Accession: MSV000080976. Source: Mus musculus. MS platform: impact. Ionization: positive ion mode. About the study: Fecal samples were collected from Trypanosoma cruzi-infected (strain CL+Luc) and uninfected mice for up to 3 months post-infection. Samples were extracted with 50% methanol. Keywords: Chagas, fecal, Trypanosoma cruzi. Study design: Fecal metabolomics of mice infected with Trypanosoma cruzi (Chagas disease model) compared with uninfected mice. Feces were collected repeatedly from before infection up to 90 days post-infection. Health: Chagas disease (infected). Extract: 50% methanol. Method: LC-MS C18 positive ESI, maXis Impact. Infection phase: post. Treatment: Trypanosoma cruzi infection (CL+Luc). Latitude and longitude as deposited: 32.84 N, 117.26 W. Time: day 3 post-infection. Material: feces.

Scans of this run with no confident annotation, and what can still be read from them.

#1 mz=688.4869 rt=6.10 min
103.080=12
117.094=13
131.074=100
132.079=7
175.136=9
189.116=11
233.176=2
247.158=7 <C12H23O5+>
305.197=3
621.420=33
622.421=3
688.489=5 <C33H70NO13+ precursor>
Annotation: Composition C33H70NO13+; not identified further. This scan alone may not settle the call. Confidence 0.97.

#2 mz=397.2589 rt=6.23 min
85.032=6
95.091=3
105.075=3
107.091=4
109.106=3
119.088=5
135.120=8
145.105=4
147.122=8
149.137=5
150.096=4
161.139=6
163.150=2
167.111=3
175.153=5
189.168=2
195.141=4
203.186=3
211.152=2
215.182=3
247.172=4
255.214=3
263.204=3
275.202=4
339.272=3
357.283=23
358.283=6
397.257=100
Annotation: No confident match or formula.

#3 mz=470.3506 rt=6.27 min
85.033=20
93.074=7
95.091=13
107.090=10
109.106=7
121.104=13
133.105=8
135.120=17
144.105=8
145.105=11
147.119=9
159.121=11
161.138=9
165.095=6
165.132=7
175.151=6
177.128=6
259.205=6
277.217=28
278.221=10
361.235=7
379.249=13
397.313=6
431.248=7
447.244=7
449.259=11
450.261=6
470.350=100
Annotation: No annotation.

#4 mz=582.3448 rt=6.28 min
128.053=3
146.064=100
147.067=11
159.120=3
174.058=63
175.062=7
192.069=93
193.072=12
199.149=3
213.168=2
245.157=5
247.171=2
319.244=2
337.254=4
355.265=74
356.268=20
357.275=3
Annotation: Composition C34H48NO7+; not identified further. This scan alone may not settle the call.

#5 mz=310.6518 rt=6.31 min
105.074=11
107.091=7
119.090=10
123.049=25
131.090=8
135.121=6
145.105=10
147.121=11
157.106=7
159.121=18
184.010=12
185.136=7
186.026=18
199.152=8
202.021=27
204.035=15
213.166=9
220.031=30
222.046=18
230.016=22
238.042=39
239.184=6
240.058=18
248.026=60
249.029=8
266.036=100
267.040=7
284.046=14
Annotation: Unassigned.

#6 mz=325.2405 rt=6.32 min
69.076=6
85.031=3
93.075=5
95.091=7
107.089=4
109.103=3
111.050=4
111.120=9
121.105=7
125.063=3
125.100=4
139.078=5
139.116=5
153.095=32
154.099=5
155.110=23
167.146=6
195.140=29 <C12H19O2+ (loss of C7H14O2)>
196.147=3
197.157=5
209.157=10
223.133=4
223.173=7
251.237=9
279.235=100 <C18H31O2+ (loss of CH2O2)>
280.240=10
307.229=58 <C19H31O3+ (loss of H2O)>
308.232=8
Annotation: Best ion formula, uncertain: C19H33O4+. Confidence 0.74.

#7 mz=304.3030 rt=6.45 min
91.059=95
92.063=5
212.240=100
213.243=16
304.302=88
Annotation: Composition C21H38N+; not identified further. This scan alone may not settle the call.

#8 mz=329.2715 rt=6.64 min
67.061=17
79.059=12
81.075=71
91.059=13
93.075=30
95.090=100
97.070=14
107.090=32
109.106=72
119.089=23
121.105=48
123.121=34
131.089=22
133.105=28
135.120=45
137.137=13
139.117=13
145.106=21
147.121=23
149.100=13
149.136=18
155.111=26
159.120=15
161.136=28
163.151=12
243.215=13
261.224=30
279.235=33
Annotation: Composition C19H37O4+; not identified further. Much of the strong signal is not assigned to this ion.

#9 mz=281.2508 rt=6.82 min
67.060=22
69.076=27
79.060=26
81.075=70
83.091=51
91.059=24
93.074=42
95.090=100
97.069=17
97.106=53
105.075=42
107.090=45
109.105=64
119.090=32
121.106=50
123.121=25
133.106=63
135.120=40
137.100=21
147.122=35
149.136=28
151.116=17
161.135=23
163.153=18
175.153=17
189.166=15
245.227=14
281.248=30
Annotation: Composition C18H33O2+; not identified further. Much of the strong signal is not assigned to this ion.

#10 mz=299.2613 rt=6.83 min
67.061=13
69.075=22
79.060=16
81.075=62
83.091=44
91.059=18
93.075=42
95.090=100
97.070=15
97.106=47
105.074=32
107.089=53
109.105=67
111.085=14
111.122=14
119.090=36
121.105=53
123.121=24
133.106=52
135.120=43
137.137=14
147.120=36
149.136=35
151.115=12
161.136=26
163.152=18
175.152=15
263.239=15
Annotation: Best ion formula, uncertain: C18H35O3+. This scan alone may not settle the call. Much of the strong signal is not assigned to this ion.

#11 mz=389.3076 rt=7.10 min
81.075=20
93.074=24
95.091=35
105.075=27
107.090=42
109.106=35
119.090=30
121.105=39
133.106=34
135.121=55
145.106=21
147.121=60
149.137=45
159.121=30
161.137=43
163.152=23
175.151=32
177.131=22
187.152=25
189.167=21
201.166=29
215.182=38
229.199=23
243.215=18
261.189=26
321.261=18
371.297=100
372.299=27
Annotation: Composition C25H41O3+; not identified further. This scan alone may not settle the call. Much of the strong signal is not assigned to this ion.

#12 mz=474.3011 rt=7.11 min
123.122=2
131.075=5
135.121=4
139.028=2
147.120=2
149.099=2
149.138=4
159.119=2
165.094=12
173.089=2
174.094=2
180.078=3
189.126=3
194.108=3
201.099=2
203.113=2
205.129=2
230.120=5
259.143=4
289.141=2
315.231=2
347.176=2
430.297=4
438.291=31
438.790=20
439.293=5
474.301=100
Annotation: Unassigned.

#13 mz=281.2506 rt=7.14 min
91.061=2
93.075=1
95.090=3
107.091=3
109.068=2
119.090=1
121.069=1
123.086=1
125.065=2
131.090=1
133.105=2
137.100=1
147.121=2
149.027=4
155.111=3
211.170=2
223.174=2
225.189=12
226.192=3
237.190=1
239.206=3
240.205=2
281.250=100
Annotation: Best ion formula, uncertain: C18H33O2+. This scan alone may not settle the call.

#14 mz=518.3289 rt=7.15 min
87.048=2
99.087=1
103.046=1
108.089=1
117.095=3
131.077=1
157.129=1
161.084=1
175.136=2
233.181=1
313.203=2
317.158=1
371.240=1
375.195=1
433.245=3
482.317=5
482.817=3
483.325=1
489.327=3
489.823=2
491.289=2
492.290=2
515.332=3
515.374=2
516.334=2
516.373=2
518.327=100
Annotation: Best ion formula, uncertain: C26H49NO7P+. This scan alone may not settle the call.

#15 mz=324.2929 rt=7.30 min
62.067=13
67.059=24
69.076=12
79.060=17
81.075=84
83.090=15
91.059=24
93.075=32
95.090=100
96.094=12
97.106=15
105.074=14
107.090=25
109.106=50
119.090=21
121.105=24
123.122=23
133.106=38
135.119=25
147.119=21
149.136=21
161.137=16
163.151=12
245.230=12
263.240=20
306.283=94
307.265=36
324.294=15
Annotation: Best ion formula, uncertain: C20H38NO2+. Much of the strong signal is not assigned to this ion.

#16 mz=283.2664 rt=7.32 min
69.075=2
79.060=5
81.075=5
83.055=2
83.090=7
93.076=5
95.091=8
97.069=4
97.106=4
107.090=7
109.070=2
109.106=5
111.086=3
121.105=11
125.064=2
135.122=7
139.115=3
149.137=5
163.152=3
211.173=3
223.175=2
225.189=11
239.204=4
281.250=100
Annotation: Best ion formula, uncertain: C18H35O2+.

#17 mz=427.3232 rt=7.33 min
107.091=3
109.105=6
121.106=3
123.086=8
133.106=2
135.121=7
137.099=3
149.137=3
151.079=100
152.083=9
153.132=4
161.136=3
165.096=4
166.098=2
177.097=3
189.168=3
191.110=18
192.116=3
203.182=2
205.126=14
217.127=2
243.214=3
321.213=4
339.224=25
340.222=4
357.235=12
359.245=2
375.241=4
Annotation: Best ion formula, uncertain: C28H43O3+. Much of the strong signal is not assigned to this ion.

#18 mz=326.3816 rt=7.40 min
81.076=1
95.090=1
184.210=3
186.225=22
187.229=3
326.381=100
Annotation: Best ion formula, uncertain: C22H48N+. This scan alone may not settle the call.

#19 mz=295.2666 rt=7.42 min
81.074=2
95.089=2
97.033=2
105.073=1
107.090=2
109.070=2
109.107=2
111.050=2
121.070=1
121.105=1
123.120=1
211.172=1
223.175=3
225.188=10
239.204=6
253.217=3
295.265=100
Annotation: Best ion formula, uncertain: C19H35O2+.
